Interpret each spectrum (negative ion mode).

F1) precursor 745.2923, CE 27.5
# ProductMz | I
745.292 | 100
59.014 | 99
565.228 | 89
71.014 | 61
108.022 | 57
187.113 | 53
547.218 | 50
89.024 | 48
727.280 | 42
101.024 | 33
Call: C34H49O18-; most likely C34H50O18 as [M-H]-. No structure assigned. Estimated probability 0.83.
Fragment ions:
  59.014 = C2H3O2-
  71.014 = C3H3O2-
  89.024 = C3H5O3-
  101.024 = C4H5O3-
  108.022 = C6H4O2-•
  187.113 = C13H15O-
  547.218 = C28H35O11-
  745.292 = precursor

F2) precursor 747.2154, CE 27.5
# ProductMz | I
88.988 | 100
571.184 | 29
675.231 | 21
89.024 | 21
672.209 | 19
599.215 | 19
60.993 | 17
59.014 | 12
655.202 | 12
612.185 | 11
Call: C35H39O18-; most likely C35H40O18 as [M-H]-. No structure assigned. Estimated probability 0.70.
Fragment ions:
  59.014 = C2H3O2-
  60.993 = CHO3-
  88.988 = C2HO4-
  89.024 = C3H5O3-
  571.184 = C29H31O12-
  599.215 = C31H35O12-
  612.185 = C31H32O13-•
  672.209 = C33H36O15-•
  675.231 = C33H39O15-

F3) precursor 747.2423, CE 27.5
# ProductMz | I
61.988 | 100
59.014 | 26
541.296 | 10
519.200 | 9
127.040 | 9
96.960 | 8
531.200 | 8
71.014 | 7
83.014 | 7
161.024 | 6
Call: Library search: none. Formula: undetermined. By mass alone: 83.014 C4H3O2-, 71.014 C3H3O2-, 59.014 C2H3O2-.

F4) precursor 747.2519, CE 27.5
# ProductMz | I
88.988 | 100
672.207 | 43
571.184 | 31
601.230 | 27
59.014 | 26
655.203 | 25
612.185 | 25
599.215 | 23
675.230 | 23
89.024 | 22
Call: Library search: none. Candidate ion formulas, none certain: C37H39N4O13- 0.13. By mass alone: 89.024 C3H5O3-, 59.014 C2H3O2-. Often a marker: 89.024 (lactate); isomers are possible.

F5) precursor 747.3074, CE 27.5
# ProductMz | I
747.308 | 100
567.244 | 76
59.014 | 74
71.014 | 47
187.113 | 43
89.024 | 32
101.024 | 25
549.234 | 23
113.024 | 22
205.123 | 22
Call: Ion formula probably C34H51O18-. Estimated probability 0.73.
Fragment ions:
  59.014 = C2H3O2-
  71.014 = C3H3O2-
  89.024 = C3H5O3-
  101.024 = C4H5O3-
  113.024 = C5H5O3-
  187.113 = C13H15O-
  205.123 = C13H17O2-
  549.234 = C28H37O11-
  747.308 = precursor

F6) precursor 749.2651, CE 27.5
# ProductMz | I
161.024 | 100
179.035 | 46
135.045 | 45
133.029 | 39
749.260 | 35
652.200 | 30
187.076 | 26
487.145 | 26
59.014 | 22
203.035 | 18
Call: C36H45O17-; most likely C36H46O17 as [M-H]-. No structure assigned. Estimated probability 0.85.
Fragment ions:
  59.014 = C2H3O2-
  133.029 = C8H5O2-
  135.045 = C8H7O2-
  161.024 = C9H5O3-
  179.035 = C9H7O4-
  187.076 = C12H11O2-
  203.035 = C11H7O4-
  487.145 = C21H27O13-
  749.260 = precursor

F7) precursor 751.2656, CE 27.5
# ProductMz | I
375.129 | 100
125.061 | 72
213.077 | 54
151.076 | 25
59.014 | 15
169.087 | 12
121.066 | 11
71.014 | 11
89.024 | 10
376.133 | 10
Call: The ion at 375.129 would be the monomer if this is a proton-bound dimer. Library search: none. Formula: undetermined. By mass alone: 125.061 C7H9O2-, 121.066 C8H9O-, 89.024 C3H5O3-, 71.014 C3H3O2-, 59.014 C2H3O2-.

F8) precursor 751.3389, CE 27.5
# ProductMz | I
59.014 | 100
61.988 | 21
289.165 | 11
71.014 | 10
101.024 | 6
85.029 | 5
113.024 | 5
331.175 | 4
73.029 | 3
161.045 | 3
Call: Ion formula probably C34H55O18-. Estimated probability 0.77.
Fragment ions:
  59.014 = C2H3O2-
  71.014 = C3H3O2-
  85.029 = C4H5O2-
  101.024 = C4H5O3-
  113.024 = C5H5O3-
  289.165 = C14H25O6-

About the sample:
Study organism: Forsythia viridissima
Mass spectrometer: Q Exactive
Title: Reference metabolome of Forsythia viridissima, several tissues, redundant spectra removed
